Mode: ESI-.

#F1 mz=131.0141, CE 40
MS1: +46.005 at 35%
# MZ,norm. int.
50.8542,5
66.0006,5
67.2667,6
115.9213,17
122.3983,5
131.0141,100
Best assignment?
Tentative composition C8H3O2-. Another ion of the same compound would help confirm this. Elutes at 1018 s.

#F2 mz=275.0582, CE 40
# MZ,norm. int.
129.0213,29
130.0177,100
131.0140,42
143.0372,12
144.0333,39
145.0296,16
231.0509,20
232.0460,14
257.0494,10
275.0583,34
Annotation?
Likely nickel adduct ion: NiC12H15N3O-. Elutes at 1016 s.

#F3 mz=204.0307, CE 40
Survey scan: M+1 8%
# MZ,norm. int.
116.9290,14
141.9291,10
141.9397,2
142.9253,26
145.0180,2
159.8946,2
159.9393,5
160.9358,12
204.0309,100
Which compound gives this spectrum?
Reads as inorganic or metal-containing ion. Elutes at 1019 s.

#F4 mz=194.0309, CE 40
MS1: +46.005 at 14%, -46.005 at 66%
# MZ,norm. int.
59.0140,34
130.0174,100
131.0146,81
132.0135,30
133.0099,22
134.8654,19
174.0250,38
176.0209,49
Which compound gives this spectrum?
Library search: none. No confident formula. Neutral losses: H2O to 176.0209, HF to 174.0250. Elutes at 1017 s.

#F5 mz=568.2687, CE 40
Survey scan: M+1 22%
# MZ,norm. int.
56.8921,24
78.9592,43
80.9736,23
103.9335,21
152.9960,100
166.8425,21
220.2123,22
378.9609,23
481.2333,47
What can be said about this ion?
Ion formula C28H43NO9P-; adduct and structure open. A better scan would help confirm this. Elutes at 1019 s.

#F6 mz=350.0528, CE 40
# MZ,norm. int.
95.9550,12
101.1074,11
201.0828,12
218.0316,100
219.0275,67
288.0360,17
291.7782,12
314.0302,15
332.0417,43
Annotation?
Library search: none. Tentative formulas, best first: C15H17BrN3O2-, score 0.14. Neutral losses: H2O to 332.0417. Elutes at 1017 s.

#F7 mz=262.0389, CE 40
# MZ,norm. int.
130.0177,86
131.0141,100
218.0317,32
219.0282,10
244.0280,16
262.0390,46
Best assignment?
Reads as metal adduct ion. Elutes at 1018 s.

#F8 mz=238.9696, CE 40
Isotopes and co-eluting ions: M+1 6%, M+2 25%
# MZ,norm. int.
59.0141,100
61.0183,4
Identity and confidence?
Tentative composition C6H7O6S2-. A better scan would help confirm this. Elutes at 1016 s.
Possible structures for C6H8O6S2 [M-H]- (probability): Sulfanegen, O=C(O)C1(O)CSC(O)(C(=O)O)CS1 (0.28); 5-formyloxy-2,5-dihydroxy-1,4-dithiane-2-carboxylic acid, O=COC1(O)CSC(O)(C(=O)O)CS1 (0.09); not listed (0.63)
Annotated peaks: 59.0141 C2H3O2- (C4H4O4S2 lost)

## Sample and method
Species: Mus musculus
MS platform: Thermo Q Exactive HF hybrid Orbitrap
Material: anterior cingulate cortex
Strain: C57 (wild-type control for Shank3b)
Genotype: wild type
Sample: sample source: Anterior Cingulate Cortex; chromatography: Reversed phase; Thermo Hypersil GOLD aQ (100 x 2.1mm,1.9um)
Dataset: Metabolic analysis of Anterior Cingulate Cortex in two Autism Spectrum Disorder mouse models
